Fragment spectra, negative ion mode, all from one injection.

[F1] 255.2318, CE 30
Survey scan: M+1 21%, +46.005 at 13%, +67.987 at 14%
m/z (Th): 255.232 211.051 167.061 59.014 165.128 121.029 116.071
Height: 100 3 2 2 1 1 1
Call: Ion C16H31O2-, likely [M-H]- of C16H32O2; structure open. RT 4.4 min.

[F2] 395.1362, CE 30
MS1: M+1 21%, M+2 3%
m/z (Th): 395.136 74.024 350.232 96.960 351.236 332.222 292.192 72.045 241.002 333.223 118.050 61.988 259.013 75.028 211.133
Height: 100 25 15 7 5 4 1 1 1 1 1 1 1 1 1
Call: The ion is C16H27O9S-. A better scan would help confirm this. RT 4.4 min.

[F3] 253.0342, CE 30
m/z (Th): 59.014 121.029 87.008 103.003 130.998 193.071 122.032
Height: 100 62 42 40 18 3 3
label: [C2H3O2-] [C7H5O2-] [C3H3O3-] [C3H3O4-] [C4H3O5-] - -
Call: Tentatively Benzoyl meso-tartaric acid, O=C(OC(C(=O)O)C(O)C(=O)O)c1ccccc1 (C11H10O7, [M-H]-). Class: Benzene and substituted derivatives. The spectrum may be mixed. RT 4.4 min.
Chance of each structure for C11H10O7 [M-H]-: Benzoyl meso-tartaric acid, O=C(OC(C(=O)O)C(O)C(=O)O)c1ccccc1 (67%) | 4-benzoyloxy-2,3-dihydroxy-4-oxobutanoic acid, O=C(OC(=O)C(O)C(O)C(=O)O)c1ccccc1 (8%) | other (25%)

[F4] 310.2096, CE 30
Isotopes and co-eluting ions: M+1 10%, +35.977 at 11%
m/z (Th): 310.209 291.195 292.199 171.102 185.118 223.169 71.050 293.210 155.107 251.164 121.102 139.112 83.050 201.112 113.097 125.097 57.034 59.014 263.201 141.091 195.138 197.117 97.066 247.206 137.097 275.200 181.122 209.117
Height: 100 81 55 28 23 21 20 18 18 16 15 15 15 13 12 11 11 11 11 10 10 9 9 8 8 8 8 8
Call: The ion is C18H29O4-. What was isolated is the M+1 isotope of that ion. RT 4.5 min.

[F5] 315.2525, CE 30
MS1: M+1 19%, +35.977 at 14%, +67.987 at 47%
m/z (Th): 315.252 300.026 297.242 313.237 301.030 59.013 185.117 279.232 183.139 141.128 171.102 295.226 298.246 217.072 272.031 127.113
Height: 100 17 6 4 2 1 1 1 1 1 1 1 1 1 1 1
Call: The ion is C18H35O4-. RT 4.5 min.

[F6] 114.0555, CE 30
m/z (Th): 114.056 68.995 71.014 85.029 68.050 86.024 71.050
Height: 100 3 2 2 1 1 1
label: [C5H8NO2- precursor] - [C3H3O2- (C2H5N lost)] [C4H5O2- (CH3N lost)] [C4H6N- (CH2O2 lost)] [C3H4NO2- (C2H4 lost)] [C4H7O- (HNCO lost)]
Call: The ion is C5H8NO2-. Class: Carboxylic acids and derivatives. RT 4.5 min.

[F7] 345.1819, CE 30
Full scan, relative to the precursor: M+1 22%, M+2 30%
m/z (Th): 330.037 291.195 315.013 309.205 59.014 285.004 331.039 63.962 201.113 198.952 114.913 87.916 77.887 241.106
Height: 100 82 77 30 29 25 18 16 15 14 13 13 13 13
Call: The ion is C18H30ClO4-. Another ion of the same compound would help confirm this. RT 4.5 min.

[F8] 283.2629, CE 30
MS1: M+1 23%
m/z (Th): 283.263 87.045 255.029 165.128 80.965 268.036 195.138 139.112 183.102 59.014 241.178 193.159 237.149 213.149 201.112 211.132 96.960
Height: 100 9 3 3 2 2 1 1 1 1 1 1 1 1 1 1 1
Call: Ion C18H35O2-, likely [M-H]- of C18H36O2; structure open. RT 4.5 min.

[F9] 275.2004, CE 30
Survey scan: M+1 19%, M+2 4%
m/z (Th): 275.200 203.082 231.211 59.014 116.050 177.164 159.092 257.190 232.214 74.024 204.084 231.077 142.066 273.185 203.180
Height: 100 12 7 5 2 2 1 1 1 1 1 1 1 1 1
label: [C18H27O2- precursor] - [C17H27- (CO2 lost)] [C2H3O2-] - [C13H21- (C5H6O2 lost)] - [C18H25O- (H2O lost)] - - - - - - [C15H23- (C3H4O2 lost)]
Call: The ion is C18H27O2-. Class: Fatty Acyls. RT 4.5 min.

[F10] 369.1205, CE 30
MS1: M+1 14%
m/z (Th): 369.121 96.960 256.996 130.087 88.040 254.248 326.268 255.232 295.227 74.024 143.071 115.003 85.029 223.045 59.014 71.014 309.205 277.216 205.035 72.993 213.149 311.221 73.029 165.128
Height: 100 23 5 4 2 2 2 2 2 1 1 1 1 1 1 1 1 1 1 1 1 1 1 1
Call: Small ions: 143.071 C7H11O3-, 130.087 C6H12NO2-, 115.003 C4H3O4-, 88.040 C3H6NO2-, 85.029 C4H5O2-, 74.024 C2H4NO2-. No formula scored well. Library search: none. RT 4.5 min.

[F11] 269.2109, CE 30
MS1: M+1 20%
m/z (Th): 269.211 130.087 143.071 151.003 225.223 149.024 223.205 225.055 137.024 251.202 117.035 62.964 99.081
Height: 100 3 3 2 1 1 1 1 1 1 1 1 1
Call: The ion is C16H29O3-. RT 4.5 min.

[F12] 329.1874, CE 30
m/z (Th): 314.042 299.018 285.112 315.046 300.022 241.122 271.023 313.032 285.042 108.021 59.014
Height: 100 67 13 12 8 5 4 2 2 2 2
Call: The ion is C18H30ClO3-. Another ion of the same compound would help confirm this. Some main peaks are unassigned, so the spectrum may be mixed. The spectrum may be mixed. RT 4.5 min.

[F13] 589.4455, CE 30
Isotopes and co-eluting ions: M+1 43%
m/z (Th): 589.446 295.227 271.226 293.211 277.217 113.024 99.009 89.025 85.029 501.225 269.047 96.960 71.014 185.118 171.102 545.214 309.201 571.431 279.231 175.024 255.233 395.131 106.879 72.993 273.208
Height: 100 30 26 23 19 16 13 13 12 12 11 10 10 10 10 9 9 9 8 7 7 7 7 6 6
label: [C36H61O6- precursor] [C18H31O3-] [C16H31O3-] [C18H29O3-] - [C5H5O3-] [C4H3O3-] [C3H5O3-] [C4H5O2-] - - - [C3H3O2-] [C10H17O3-] [C9H15O3-] - - - - [C6H7O6-] [C16H31O2-] - - [C2HO3-] -
Call: Ion formula probably C36H61O6-. A better scan would help confirm this. RT 4.5 min.

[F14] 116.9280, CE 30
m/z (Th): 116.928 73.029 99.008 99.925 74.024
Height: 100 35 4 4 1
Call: No formula scored well. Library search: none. RT 4.6 min.

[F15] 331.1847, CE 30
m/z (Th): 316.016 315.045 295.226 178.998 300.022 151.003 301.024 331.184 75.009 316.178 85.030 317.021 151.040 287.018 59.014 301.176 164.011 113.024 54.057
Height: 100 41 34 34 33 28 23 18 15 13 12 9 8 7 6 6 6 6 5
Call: Small ions: 113.024 C5H5O3-, 85.030 C4H5O2-, 75.009 C2H3O3-, 59.014 C2H3O2-. No formula scored well. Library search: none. The spectrum may be mixed. RT 4.6 min.

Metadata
Sample origin: Medicago sativa (alfalfa silage)
Instrument: Thermo Orbitrap Exploris 120
Run details: treatment: no inoculation (water spray control); method: negative mode; material: alfalfa silage; sample source: CK Silage; factor: No inoculation; chromatography: Reversed phase; Phenomenex Kinetex HILIC (50 x 2.1 mm, 2.6 μm)
Study: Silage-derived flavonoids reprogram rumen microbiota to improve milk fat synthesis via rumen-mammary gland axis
